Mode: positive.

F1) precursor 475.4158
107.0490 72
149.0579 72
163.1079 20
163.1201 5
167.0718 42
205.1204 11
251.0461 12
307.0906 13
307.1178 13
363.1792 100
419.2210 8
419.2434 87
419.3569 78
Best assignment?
Ion formula C31H55O3+; adduct and structure open. This scan alone may not settle the call. Retention 8.1 min.

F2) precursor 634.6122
236.2384 4
250.2526 24 C17H32N+
262.2520 4
264.2705 4
268.2605 4
598.5893 9 C41H76NO+ (loss of 2 H2O)
616.6010 100 C41H78NO2+ (loss of H2O)
634.6123 33 C41H80NO3+ precursor
What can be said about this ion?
Likely formula C41H79NO3 ([M+H]+, ion C41H80NO3+). Confidence 0.99. Retention 8.2 min.

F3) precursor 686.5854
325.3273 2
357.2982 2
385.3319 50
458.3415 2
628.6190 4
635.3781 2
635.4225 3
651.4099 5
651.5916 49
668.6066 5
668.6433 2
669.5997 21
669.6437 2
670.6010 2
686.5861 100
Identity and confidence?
Best ion formula, uncertain: C42H81KNO3+. This ion alone may not settle the call. Retention 8.5 min.

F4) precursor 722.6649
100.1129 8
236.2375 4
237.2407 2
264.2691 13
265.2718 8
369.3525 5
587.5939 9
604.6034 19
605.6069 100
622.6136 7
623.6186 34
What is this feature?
Best ion formula, uncertain: C45H88NO5+. Retention 8.4 min.

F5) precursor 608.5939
224.2381 4
236.2370 35 C16H30N+
250.2524 6 C17H32N+
254.2484 6 C16H32NO+
560.5802 2
572.5784 10 C39H74NO+ (loss of 2 H2O)
590.5875 100 C39H76NO2+ (loss of H2O)
608.5990 24 C39H78NO3+ precursor
What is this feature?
A weak lead: Cer 39:1;O2, C39H77NO3, [M+H]+. Confidence 0.62. Retention 8.2 min.

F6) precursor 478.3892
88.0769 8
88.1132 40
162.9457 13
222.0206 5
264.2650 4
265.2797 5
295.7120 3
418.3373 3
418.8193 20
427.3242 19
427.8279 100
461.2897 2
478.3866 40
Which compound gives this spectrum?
Best ion formula, uncertain: C29H52NO4+. This scan alone may not settle the call. Some main peaks are unassigned, so the spectrum may be mixed. Retention 8.2 min.

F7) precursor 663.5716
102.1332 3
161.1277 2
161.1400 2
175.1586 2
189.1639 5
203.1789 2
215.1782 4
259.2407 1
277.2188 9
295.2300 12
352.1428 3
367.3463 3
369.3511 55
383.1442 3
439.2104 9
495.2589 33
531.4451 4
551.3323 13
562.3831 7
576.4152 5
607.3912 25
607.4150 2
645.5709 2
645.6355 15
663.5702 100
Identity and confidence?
Best ion formula, uncertain: C45H75O3+. This scan alone may not settle the call. Retention 8.5 min.

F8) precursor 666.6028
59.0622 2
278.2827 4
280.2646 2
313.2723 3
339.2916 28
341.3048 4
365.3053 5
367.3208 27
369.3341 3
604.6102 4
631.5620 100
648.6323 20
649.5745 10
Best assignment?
Ion formula C41H80NO5+; adduct and structure open. Retention 8.5 min.

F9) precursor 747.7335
264.2690 19 C18H34N+
282.2795 3
600.6069 2
612.6093 10
630.6180 100 C42H80NO2+
648.6292 31 C42H82NO3+ (loss of C6H13N)
747.7337 24 C48H95N2O3+ precursor
Best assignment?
A weak lead: Cer 48:3;O2, C48H91NO3, [M+NH4]+. Confidence 0.64. Retention 8.4 min.

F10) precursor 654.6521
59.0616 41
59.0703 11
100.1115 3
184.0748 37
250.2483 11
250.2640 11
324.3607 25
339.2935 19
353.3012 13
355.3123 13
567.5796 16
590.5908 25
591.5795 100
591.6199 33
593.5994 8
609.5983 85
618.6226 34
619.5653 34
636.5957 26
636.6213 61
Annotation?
Reads as inorganic or metal-containing ion. Confidence 0.65. Retention 8.2 min.

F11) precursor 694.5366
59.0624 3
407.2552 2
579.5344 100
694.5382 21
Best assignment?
Ion formula C37H77NO8P+; adduct and structure open. This ion alone may not settle the call. Retention 8.6 min.

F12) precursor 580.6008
71.0872 1
85.1031 1
97.1019 1
100.1187 1
109.0980 1
240.2675 3 C16H34N+
268.3021 27
286.2986 1
286.3119 3 C18H40NO+
312.3269 8 C20H42NO+
340.3719 2
562.5923 30 C38H76NO+ (loss of H2O)
563.5364 2
563.5727 9
578.7689 2
580.6008 100 C38H78NO2+ precursor
What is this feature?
Likely formula C38H77NO2 ([M+H]+, ion C38H78NO2+). This scan alone may not settle the call. Confidence 0.83. Retention 8.4 min.
Structure candidates for C38H77NO2 [M+H]+, most likely first: N-[(2S,3R)-3-hydroxyoctadecan-2-yl]icosanamide, CCCCCCCCCCCCCCCCCCCC(=O)NC(C)C(O)CCCCCCCCCCCCCCC, p=0.23; N-(1-hydroxyoctadecan-2-yl)icosanamide, CCCCCCCCCCCCCCCCCCCC(=O)NC(CO)CCCCCCCCCCCCCCCC, p=0.08; not listed, p=0.69

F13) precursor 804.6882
100.1129 6 C6H14N+
147.1159 1
184.0722 4 C9H12O4+•
185.0753 1
369.3523 15 C27H45+
401.2903 2
413.2671 2
414.2667 1
489.2480 1
492.3311 1
603.5214 1
621.4858 5 C34H70O7P+
703.5573 2
744.5020 2
744.5729 1
745.4794 5
769.6246 1
787.6316 3
801.9869 1
804.6830 100 C46H95NO7P+ precursor
Identity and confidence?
Best ion formula, uncertain: C46H95NO7P+. This scan alone may not settle the call. Confidence 0.72. Retention 8.5 min.

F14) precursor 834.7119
184.0729 18 C9H12O4+•
243.2071 2
261.2194 8
517.4252 14 C33H57O4+
519.4410 7 C33H59O4+
520.4479 6
521.4547 36 C33H61O4+
536.4431 3
537.4394 5
543.4470 2
599.5045 25
615.4880 2
616.4924 2
617.5089 6
629.5541 3
651.5343 10
697.5436 6
774.5682 3
775.5173 10
775.5642 3
775.5915 3
781.6666 9 C51H89O5+ (loss of 2 H2O + NH3)
799.6790 100 C51H91O6+ (loss of H2O + NH3)
816.7070 3
817.5887 4
817.6807 3
Which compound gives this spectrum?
Best ion formula, uncertain: C51H96NO7+. Retention 8.6 min.

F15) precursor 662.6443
264.2667 4
266.2848 3
278.2849 34 C19H36N+
296.2942 4 C19H38NO+
462.3603 3
614.6181 3
626.6247 10 C43H80NO+ (loss of 2 H2O)
644.6343 100 C43H82NO2+ (loss of H2O)
662.6453 29 C43H84NO3+ precursor
Identity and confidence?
A weak lead: Cer 43:2;O2, C43H83NO3, [M+H]+. Confidence 0.59. Retention 8.6 min.

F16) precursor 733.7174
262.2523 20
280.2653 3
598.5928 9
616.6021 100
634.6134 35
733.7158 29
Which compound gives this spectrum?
Formula candidates: C47H93N2O3+ (score 0.73, explains 78%). The first would be C47H92N2O3 as [M+H]+. Under C47H93N2O3+: assigned ions: 634.6134 C41H80NO3+, 616.6021 C41H78NO2+, 262.2523 C18H32N+. Retention 8.3 min.

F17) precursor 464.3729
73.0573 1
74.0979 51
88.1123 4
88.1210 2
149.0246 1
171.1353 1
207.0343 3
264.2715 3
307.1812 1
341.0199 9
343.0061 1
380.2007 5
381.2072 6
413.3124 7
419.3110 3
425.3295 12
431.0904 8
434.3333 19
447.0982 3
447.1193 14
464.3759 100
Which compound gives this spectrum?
Best ion formula, uncertain: C28H50NO4+. This scan alone may not settle the call. Retention 8.6 min.

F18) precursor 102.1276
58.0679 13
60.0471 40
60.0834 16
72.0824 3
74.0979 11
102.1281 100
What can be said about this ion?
Best ion formula, uncertain: C6H16N+. Retention 8.2 min.

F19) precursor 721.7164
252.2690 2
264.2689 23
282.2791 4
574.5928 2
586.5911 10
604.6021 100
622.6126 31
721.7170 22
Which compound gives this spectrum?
Formula candidates: C46H93N2O3+ (score 0.29, explains 89%). Retention 8.4 min.

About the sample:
Organism: Homo sapiens
This injection: material: plasma; method: reversed-phase LC-MS, positive mode, QTOF; clinical group: healthy control; treatment: peak exercise
Data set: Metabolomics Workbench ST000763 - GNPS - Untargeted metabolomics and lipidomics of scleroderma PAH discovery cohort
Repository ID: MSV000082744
